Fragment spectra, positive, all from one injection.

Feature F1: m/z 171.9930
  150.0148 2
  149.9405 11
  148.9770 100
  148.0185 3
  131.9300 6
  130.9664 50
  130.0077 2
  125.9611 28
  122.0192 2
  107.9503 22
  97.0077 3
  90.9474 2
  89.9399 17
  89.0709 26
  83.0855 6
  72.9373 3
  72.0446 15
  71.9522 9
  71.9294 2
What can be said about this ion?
Reads as inorganic or metal-containing ion. (p = 0.80). Elutes at 149 s.

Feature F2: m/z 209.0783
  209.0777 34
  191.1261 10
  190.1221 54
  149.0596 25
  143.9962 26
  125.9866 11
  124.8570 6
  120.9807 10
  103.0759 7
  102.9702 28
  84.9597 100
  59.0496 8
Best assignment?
Tentative composition C9H14NaO4+. Another ion of the same compound would help confirm this. Much of the strong signal is not assigned to this ion. Elutes at 144 s.

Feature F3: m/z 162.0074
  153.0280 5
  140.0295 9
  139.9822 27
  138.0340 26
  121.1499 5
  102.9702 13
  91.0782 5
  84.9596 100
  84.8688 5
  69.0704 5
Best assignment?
Reads as inorganic or metal-containing ion. (p = 0.80). Elutes at 139 s.

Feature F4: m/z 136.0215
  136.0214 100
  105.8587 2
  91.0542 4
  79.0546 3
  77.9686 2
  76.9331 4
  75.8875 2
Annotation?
Tentative composition C7H6NS+. Elutes at 141 s.

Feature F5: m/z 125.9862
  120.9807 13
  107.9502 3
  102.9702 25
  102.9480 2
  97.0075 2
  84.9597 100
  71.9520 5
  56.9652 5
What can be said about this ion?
Reads as calcium adduct ion (CaC3H4NO2+). (p = 0.65). Elutes at 110 s.

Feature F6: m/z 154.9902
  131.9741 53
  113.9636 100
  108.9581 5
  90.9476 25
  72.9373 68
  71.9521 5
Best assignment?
Reads as inorganic or metal-containing ion. (p = 0.80). Elutes at 131 s.

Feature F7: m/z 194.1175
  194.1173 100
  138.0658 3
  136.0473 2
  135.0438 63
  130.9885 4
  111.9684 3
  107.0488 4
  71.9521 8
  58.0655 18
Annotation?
[M]+ of C11H16NO2; a weak lead is (4-carboxyphenyl)methyl-trimethylazanium, C[N+](C)(C)Cc1ccc(C(=O)O)cc1 or something close to it. (p = 0.52). Elutes at 126 s.
Peak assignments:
  58.0655 C3H8N+ loss of C8H8O2
  107.0488 C7H7O+ loss of C4H9NO
  135.0438 C8H7O2+ loss of C3H9N
  194.1173 precursor
Ranked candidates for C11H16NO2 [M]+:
  (4-carboxyphenyl)methyl-trimethylazanium, C[N+](C)(C)Cc1ccc(C(=O)O)cc1 0.39
  (3-carboxyphenyl)methyl-trimethylazanium, C[N+](C)(C)Cc1cccc(C(=O)O)c1 0.06
  something else 0.55

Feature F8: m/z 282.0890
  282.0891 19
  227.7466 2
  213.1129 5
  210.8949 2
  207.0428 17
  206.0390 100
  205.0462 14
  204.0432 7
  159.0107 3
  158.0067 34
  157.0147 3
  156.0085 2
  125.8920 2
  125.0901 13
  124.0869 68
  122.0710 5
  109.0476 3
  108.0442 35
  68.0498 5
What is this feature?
Small ions: 124.0869 C6H10N3+, 122.0710 C6H8N3+, 108.0442 C6H6NO+. Elutes at 144 s.

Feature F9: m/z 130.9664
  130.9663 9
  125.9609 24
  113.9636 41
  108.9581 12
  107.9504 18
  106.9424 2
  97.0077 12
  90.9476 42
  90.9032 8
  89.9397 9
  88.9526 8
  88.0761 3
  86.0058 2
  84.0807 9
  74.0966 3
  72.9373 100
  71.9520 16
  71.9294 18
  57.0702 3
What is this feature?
Reads as inorganic or metal-containing ion. (p = 0.80). Elutes at 143 s.

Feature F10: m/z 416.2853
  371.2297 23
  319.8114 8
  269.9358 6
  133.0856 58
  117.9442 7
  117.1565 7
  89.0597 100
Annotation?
Likely formula C18H38O9 ([M+NH4]+, ion C18H42NO9+). Class: Organooxygen compounds. (p = 0.80). Elutes at 148 s.
Peak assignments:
  89.0597 C4H9O2+
  133.0856 C6H13O3+
Ranked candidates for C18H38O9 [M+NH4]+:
  3,6,9,12,15,18,21,24-octaoxahexacosan-1-ol, CCOCCOCCOCCOCCOCCOCCOCCOCCO 0.41
  something else 0.59

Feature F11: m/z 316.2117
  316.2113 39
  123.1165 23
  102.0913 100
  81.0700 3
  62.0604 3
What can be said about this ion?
Likely formula C16H29NO5 ([M+H]+, ion C16H30NO5+). (p = 0.90). Elutes at 122 s.
Peak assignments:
  102.0913 C5H12NO+
  123.1165 C9H15+ loss of C7H15NO5
  316.2113 precursor
Ranked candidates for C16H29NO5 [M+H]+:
  COC(=O)CCC(=O)OCCN1C(C)(C)CC(O)CC1(C)C 0.11
  CC1(C)CC(OC(=O)CCCC(=O)O)CC(C)(C)N1CCO (in silico) 0.03
  COC(=O)CCC(=O)OC1CC(C)(C)N(CCO)C(C)(C)C1 (in silico) 0.03
  something else 0.83

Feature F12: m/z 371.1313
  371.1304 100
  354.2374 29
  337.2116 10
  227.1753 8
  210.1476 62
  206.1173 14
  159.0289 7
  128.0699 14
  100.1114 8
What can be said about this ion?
Small ions: 159.0289 C6H7O5+, 100.1114 C6H14N+. Elutes at 138 s.

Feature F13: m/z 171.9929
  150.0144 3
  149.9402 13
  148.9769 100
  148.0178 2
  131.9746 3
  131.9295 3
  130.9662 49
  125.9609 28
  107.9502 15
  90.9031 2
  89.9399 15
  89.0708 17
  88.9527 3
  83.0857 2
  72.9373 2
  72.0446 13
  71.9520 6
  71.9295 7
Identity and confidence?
Reads as inorganic or metal-containing ion. (p = 0.80). Elutes at 118 s.

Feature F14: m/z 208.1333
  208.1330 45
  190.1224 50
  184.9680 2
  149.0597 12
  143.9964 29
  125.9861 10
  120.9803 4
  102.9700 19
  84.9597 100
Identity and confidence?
Ion formula C12H18NO2+; adduct and structure open. This scan alone may not settle the call. Much of the strong signal is not assigned to this ion. Elutes at 130 s.

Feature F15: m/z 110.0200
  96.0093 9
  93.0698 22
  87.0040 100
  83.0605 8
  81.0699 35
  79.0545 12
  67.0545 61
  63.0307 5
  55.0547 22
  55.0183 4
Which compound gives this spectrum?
Reads as magnesium adduct ion (MgC2H4N3O+). This scan alone may not settle the call. (p = 0.90). Elutes at 143 s.

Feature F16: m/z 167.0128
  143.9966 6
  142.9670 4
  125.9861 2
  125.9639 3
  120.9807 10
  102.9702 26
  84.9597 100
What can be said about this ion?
Reads as inorganic or metal-containing ion. (p = 0.80). Elutes at 125 s.

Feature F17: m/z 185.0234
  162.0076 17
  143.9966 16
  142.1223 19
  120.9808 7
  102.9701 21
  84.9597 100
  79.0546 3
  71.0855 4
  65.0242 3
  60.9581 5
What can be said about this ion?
Reads as calcium adduct ion (CaC5H9N2O3+). (p = 0.93). Elutes at 153 s.

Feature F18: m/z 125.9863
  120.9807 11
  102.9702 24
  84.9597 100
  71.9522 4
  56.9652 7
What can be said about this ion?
Reads as calcium adduct ion (CaC3H4NO2+). (p = 0.65). Elutes at 140 s.

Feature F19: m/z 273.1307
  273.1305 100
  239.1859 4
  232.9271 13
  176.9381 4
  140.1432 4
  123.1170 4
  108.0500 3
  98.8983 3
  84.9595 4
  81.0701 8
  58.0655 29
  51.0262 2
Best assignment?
Reads as inorganic or metal-containing ion. This scan alone may not settle the call. (p = 0.78). Elutes at 136 s.

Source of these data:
Organism: Homo sapiens
MS platform: Q Exactive
This injection: time: Visit2; sampling clock time: 5:20; material: blood plasma; method: C18 positive mode Q Exactive; extract: methanol-water (4:1); clinical group: sleep deprivation
Dataset: ONR Primary - Human-Plasma
